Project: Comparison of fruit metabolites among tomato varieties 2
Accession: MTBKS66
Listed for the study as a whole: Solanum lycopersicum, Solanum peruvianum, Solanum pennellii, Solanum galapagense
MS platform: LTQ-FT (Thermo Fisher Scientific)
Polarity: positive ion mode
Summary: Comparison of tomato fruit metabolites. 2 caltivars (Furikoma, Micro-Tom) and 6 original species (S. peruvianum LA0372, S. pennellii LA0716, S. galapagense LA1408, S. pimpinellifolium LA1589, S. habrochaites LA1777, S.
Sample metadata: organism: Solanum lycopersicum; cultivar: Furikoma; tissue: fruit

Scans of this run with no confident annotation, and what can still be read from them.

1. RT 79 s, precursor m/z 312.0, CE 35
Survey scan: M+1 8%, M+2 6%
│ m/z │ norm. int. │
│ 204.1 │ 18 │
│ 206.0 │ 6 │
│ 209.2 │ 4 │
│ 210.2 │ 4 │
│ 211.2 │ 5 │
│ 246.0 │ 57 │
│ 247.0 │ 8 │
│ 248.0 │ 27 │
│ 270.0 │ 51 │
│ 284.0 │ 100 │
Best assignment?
Reads as inorganic or metal-containing ion. A better scan would help confirm this. (p = 0.78)

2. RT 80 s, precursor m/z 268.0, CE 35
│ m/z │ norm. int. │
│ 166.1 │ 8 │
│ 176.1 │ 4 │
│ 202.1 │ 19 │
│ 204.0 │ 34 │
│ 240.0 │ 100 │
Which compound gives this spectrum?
Reads as inorganic or metal-containing ion. A better scan would help confirm this. (p = 0.78)

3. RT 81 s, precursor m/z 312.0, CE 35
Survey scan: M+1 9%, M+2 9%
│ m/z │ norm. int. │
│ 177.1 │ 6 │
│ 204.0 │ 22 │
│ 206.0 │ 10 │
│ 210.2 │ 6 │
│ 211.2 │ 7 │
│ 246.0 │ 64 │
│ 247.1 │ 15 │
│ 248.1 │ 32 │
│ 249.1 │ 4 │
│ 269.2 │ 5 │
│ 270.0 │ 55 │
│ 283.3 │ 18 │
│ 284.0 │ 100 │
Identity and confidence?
Reads as inorganic or metal-containing ion. A better scan would help confirm this. (p = 0.78)

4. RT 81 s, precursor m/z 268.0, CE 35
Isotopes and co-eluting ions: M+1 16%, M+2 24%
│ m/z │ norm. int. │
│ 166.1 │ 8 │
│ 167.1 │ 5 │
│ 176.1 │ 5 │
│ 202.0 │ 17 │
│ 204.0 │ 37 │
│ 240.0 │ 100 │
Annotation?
Reads as inorganic or metal-containing ion. A better scan would help confirm this. (p = 0.78)

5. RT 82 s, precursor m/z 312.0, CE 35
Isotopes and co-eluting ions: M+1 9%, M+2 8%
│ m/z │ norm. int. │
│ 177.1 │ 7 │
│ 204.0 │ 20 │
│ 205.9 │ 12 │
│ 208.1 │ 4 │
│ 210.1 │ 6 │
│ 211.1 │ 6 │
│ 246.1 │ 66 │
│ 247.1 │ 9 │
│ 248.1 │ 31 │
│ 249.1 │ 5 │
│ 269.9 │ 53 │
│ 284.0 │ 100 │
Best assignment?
Reads as inorganic or metal-containing ion. A better scan would help confirm this. (p = 0.78)

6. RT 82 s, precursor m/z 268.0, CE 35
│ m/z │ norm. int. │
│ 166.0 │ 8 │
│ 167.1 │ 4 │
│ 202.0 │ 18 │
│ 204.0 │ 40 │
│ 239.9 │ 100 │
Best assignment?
Reads as inorganic or metal-containing ion. A better scan would help confirm this. (p = 0.78)

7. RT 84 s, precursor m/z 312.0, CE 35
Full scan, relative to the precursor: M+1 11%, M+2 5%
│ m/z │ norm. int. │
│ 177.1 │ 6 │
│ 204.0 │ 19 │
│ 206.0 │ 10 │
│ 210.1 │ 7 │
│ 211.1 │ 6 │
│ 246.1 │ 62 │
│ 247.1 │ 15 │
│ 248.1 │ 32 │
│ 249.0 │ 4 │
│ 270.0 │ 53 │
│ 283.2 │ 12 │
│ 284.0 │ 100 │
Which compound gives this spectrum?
Reads as inorganic or metal-containing ion. A better scan would help confirm this. (p = 0.78)

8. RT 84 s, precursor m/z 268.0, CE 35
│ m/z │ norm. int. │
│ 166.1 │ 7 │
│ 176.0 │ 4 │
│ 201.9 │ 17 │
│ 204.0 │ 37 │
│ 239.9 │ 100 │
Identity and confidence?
Reads as inorganic or metal-containing ion. A better scan would help confirm this. (p = 0.78)

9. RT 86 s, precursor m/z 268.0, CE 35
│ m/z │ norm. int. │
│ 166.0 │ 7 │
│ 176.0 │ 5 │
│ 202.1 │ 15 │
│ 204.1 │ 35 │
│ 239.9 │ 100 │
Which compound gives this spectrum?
Reads as inorganic or metal-containing ion. A better scan would help confirm this. (p = 0.78)

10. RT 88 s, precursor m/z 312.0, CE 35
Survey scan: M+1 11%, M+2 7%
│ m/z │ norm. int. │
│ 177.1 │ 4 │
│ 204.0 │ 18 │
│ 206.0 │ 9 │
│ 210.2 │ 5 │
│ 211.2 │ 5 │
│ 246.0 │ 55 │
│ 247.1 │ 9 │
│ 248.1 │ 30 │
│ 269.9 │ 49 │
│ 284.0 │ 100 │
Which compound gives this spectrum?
Reads as inorganic or metal-containing ion. A better scan would help confirm this. (p = 0.78)

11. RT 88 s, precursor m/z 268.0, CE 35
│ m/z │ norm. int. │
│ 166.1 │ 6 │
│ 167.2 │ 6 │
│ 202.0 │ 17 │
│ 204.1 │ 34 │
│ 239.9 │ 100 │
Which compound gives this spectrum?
Reads as inorganic or metal-containing ion. A better scan would help confirm this. (p = 0.78)

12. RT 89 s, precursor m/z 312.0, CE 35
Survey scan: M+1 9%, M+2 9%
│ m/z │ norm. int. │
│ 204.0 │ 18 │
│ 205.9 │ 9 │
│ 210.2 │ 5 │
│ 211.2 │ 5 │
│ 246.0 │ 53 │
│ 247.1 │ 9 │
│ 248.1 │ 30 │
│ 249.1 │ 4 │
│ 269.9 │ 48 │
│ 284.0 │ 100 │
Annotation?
Reads as inorganic or metal-containing ion. A better scan would help confirm this. (p = 0.78)

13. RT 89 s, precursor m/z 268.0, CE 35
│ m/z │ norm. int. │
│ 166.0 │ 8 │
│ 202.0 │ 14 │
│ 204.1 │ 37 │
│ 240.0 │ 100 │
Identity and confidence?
Reads as inorganic or metal-containing ion. A better scan would help confirm this. (p = 0.78)

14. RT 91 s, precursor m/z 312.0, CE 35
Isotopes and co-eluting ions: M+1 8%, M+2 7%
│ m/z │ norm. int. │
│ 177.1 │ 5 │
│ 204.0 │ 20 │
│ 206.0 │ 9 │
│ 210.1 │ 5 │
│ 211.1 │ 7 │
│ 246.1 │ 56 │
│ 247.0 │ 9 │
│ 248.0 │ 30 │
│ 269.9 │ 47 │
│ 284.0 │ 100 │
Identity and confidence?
Reads as inorganic or metal-containing ion. A better scan would help confirm this. (p = 0.78)

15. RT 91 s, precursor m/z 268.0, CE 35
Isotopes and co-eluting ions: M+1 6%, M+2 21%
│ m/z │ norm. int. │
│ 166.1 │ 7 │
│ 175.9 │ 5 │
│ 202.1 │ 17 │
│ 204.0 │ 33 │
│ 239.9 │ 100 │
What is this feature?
Reads as inorganic or metal-containing ion. A better scan would help confirm this. (p = 0.78)

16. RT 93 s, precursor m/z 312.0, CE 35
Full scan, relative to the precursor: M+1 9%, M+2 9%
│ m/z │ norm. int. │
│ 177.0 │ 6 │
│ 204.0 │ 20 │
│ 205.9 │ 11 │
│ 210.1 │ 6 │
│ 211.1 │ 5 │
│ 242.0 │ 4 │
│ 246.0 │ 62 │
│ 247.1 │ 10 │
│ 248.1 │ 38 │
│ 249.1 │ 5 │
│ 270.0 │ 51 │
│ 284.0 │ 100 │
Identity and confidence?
Reads as inorganic or metal-containing ion. A better scan would help confirm this. (p = 0.78)

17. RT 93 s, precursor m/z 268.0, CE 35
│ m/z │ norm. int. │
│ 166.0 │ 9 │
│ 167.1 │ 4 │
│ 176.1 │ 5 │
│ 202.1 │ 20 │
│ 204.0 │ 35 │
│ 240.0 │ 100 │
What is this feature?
Reads as inorganic or metal-containing ion. A better scan would help confirm this. (p = 0.78)

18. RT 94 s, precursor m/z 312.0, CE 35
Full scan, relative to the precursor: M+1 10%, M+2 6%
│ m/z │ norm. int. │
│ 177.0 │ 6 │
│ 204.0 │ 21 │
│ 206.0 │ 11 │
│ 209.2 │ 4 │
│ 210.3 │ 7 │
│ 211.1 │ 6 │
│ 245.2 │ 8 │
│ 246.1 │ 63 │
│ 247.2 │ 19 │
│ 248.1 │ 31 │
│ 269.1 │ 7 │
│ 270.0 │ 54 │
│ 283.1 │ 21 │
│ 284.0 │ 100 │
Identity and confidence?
Reads as inorganic or metal-containing ion. A better scan would help confirm this. (p = 0.78)

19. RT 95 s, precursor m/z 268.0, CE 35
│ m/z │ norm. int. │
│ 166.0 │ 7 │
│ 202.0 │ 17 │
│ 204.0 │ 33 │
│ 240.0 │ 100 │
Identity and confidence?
Reads as inorganic or metal-containing ion. A better scan would help confirm this. (p = 0.78)

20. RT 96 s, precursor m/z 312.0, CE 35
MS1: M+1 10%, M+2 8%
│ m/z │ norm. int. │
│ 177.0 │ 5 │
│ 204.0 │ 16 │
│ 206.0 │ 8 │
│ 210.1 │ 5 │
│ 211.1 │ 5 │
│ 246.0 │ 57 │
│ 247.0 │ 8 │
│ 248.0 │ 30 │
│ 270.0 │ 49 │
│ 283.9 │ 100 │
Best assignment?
Reads as inorganic or metal-containing ion. A better scan would help confirm this. (p = 0.78)

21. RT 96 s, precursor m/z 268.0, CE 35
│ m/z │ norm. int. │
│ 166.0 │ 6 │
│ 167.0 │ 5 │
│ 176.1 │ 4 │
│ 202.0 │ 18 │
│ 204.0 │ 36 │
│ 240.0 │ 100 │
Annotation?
Reads as inorganic or metal-containing ion. A better scan would help confirm this. (p = 0.78)

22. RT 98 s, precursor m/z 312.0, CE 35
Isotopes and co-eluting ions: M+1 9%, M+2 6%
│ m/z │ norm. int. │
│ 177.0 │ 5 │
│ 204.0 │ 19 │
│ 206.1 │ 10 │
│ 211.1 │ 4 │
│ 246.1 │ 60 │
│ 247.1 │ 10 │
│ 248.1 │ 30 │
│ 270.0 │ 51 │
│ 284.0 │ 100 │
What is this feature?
Reads as inorganic or metal-containing ion. A better scan would help confirm this. (p = 0.78)

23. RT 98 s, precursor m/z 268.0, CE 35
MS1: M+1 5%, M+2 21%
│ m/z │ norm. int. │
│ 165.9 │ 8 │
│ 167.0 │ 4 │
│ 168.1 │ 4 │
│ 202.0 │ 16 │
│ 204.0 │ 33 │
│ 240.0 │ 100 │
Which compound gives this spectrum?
Reads as inorganic or metal-containing ion. A better scan would help confirm this. (p = 0.78)

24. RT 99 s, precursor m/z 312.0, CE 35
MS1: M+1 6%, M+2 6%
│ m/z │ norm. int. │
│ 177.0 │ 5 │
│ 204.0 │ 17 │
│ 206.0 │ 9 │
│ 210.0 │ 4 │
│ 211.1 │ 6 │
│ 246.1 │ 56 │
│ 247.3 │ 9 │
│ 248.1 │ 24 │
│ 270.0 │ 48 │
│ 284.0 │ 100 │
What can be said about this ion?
Reads as inorganic or metal-containing ion. A better scan would help confirm this. (p = 0.78)

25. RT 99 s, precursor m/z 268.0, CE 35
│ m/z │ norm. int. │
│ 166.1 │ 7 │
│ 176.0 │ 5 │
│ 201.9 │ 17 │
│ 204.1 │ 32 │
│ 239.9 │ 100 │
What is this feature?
Reads as inorganic or metal-containing ion. A better scan would help confirm this. (p = 0.78)

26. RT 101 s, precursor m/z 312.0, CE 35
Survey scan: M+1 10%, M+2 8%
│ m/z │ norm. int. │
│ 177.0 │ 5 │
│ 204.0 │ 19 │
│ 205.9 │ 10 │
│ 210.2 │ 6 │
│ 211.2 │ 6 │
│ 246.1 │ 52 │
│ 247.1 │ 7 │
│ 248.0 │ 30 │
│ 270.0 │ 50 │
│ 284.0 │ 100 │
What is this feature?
Reads as inorganic or metal-containing ion. A better scan would help confirm this. (p = 0.78)

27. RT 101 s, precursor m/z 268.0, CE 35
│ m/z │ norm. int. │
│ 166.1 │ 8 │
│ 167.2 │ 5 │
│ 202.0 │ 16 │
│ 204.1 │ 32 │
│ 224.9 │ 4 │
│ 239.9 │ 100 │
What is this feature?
Reads as inorganic or metal-containing ion. A better scan would help confirm this. (p = 0.78)

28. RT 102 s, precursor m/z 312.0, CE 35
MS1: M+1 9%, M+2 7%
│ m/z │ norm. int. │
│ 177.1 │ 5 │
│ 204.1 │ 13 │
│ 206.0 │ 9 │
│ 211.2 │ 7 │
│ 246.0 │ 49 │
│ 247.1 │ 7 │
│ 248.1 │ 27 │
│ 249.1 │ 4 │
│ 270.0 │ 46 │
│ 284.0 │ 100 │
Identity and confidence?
Reads as inorganic or metal-containing ion. A better scan would help confirm this. (p = 0.78)

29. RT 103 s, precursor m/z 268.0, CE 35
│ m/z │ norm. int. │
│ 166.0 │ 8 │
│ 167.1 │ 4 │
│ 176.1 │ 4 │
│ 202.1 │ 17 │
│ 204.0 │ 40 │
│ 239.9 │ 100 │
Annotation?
Reads as inorganic or metal-containing ion. A better scan would help confirm this. (p = 0.77)
